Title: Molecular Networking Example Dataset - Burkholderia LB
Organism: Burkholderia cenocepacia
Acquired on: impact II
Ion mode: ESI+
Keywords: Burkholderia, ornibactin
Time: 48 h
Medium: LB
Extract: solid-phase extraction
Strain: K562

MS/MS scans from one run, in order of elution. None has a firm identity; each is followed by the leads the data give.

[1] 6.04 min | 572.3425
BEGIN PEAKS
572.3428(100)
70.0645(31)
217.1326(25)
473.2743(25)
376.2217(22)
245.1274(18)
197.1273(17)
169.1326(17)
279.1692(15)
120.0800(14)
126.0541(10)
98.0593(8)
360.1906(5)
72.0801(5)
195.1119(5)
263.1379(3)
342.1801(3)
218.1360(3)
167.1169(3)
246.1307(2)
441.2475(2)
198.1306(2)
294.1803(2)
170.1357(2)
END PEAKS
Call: [M+H]+ of C30H45N5O6; a weak lead is CC(C)CC(NC(=O)C(Cc1ccccc1)NC(=O)C1CCCN1C(=O)C1CCCN1C(=O)C(N)C(C)C)C(=O)O or something close to it. Likely class: Polypeptides. Estimated probability 0.62.
Possible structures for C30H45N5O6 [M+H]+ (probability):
- CC(C)CC(NC(=O)C(Cc1ccccc1)NC(=O)C1CCCN1C(=O)C1CCCN1C(=O)C(N)C(C)C)C(=O)O, p=62%
- something else, p=38%
Peak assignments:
- 70.0645 = C4H8N+
- 72.0801 = C4H10N+
- 98.0593 = C5H8NO+
- 120.0800 = C8H10N+
- 126.0541 = C6H8NO2+
- 167.1169 = C9H15N2O+
- 169.1326 = C9H17N2O+
- 195.1119 = C10H15N2O2+
- 197.1273 = C10H17N2O2+
- 217.1326 = C13H17N2O+
- 245.1274 = C14H17N2O2+
- 263.1379 = C14H19N2O3+
- 279.1692 = C15H23N2O3+
- 294.1803 = C15H24N3O3+
- 342.1801 = C19H24N3O3+
- 360.1906 = C19H26N3O4+
- 473.2743 = C25H37N4O5+ (loss of C5H9NO)
- 572.3428 = C30H46N5O6+ (precursor)

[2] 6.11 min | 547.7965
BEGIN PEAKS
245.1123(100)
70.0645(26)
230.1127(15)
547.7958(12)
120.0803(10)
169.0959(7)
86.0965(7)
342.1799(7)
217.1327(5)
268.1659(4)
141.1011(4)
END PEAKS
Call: Low-mass fragments fit 86.0965 C5H12N+, 70.0645 C4H8N+.

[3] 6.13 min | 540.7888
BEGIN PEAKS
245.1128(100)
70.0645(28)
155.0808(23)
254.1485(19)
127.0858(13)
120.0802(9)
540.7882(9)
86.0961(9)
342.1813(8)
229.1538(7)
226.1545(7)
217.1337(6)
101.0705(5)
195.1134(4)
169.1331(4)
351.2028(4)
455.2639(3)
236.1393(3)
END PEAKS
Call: Low-mass fragments fit 101.0705 C4H9N2O+, 86.0961 C5H12N+, 70.0645 C4H8N+.

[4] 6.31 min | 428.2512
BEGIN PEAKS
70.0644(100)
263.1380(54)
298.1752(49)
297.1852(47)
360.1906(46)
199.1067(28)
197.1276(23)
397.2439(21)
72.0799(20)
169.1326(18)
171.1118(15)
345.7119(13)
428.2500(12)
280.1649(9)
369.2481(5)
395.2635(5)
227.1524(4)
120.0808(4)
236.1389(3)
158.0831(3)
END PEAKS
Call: Losses from the precursor: C5H8 to 360.1906. Low-mass fragments fit 72.0799 C4H10N+, 70.0644 C4H8N+.

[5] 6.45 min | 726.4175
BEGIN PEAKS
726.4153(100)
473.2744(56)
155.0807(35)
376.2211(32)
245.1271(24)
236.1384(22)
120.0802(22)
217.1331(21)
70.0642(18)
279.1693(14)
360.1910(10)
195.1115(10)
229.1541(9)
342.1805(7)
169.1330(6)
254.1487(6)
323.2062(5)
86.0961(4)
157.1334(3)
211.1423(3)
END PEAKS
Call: C37H56N7O8+; most likely C37H55N7O8 as [M+H]+. No structure assigned. Estimated probability 0.83.
Peak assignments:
- 70.0642 = C4H8N+
- 86.0961 = C5H12N+
- 120.0802 = C8H10N+
- 155.0807 = C7H11N2O2+
- 157.1334 = C8H17N2O+
- 169.1330 = C9H17N2O+
- 195.1115 = C10H15N2O2+
- 211.1423 = C11H19N2O2+
- 217.1331 = C13H17N2O+
- 229.1541 = C11H21N2O3+
- 236.1384 = C12H18N3O2+
- 245.1271 = C14H17N2O2+
- 254.1487 = C12H20N3O3+
- 279.1693 = C15H23N2O3+
- 726.4153 = C37H56N7O8+ (precursor)

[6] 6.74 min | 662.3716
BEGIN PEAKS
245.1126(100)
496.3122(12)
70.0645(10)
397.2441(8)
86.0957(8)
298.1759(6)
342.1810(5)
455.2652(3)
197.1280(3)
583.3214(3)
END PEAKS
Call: Low-mass fragments fit 86.0957 C5H12N+, 70.0645 C4H8N+.

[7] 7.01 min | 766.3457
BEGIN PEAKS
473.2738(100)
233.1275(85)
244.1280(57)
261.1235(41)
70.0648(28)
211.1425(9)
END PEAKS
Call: Ion formula probably C42H48N5O9+. Estimated probability 0.51.
Peak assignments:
- 70.0648 = C4H8N+
- 211.1425 = C11H19N2O2+
- 233.1275 = C13H17N2O2+
- 244.1280 = C10H18N3O4+

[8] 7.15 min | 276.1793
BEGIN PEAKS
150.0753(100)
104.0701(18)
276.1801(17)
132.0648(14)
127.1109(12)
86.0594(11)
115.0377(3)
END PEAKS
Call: Ion formula probably C13H26NO5+. Estimated probability 0.82.
Peak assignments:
- 86.0594 = C4H8NO+
- 104.0701 = C4H10NO2+
- 127.1109 = C8H15O+
- 132.0648 = C5H10NO3+
- 150.0753 = C5H12NO4+
- 276.1801 = C13H26NO5+ (precursor)

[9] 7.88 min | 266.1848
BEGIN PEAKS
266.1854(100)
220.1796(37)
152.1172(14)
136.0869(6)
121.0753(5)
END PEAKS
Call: C14H24N3O2+; most likely C14H23N3O2 as [M+H]+. No structure assigned. Estimated probability 0.72.
Peak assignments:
- 121.0753 = C7H9N2+
- 136.0869 = C7H10N3+
- 152.1172 = C8H14N3+
- 220.1796 = C13H22N3+ (loss of CH2O2)
- 266.1854 = C14H24N3O2+ (precursor)

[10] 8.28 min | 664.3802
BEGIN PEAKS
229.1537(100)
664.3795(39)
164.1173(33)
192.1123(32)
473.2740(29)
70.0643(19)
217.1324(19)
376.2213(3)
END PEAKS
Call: C35H50N7O6+; most likely C35H49N7O6 as [M+H]+. No structure assigned. Estimated probability 0.86.
Peak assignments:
- 70.0643 = C4H8N+
- 164.1173 = C9H14N3+
- 192.1123 = C10H14N3O+
- 217.1324 = C13H17N2O+
- 229.1537 = C11H21N2O3+
- 664.3795 = C35H50N7O6+ (precursor)

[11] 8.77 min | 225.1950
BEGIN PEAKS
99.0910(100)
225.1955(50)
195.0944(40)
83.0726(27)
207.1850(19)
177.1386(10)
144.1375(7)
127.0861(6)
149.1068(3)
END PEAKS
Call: C13H25N2O+; most likely C13H24N2O as [M+H]+. No structure assigned. Estimated probability 0.71.
Possible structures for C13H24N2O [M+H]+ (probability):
- N-(cyclopentylideneamino)octanamide, CCCCCCCC(=O)NN=C1CCCC1, p=10%
- CCCC(CCC)C(=O)NN=C1CCCC1 (in silico), p=3%
- something else, p=87%
Peak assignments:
- 99.0910 = C5H11N2+
- 127.0861 = C6H11N2O+ (loss of C7H14)
- 144.1375 = C8H18NO+ (loss of C5H7N)
- 177.1386 = C11H17N2+ (loss of C2H8O)
- 207.1850 = C13H23N2+ (loss of H2O)
- 225.1955 = C13H25N2O+ (precursor)

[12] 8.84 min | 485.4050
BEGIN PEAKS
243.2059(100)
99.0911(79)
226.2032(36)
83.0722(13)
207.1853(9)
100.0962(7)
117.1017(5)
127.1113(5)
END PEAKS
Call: The ion at 243.2059 would be the monomer if this is a proton-bound dimer. Formula candidates: C31H53N2O2+ (score 0.13, explains 93%). Low-mass fragments fit 117.1017 C5H13N2O+, 99.0911 C5H11N2+.

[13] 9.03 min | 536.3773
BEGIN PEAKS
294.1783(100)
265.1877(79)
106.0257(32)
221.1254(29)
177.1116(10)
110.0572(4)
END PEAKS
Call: Formula candidates: C27H54NO9+ (score 0.31, explains 95%).

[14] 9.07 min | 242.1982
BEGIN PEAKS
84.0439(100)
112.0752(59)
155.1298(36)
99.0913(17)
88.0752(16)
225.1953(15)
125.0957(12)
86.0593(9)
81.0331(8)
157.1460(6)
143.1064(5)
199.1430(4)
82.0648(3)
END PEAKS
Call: Low-mass fragments fit 99.0913 C5H11N2+.

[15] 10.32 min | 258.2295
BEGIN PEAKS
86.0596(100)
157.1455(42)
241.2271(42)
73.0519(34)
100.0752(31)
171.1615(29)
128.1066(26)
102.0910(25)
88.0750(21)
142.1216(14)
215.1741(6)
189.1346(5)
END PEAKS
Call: Unassigned.

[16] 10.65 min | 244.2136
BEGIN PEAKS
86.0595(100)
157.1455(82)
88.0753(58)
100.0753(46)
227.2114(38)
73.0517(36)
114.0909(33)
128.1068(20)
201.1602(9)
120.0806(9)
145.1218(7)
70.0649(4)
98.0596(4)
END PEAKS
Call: No confident match or formula.
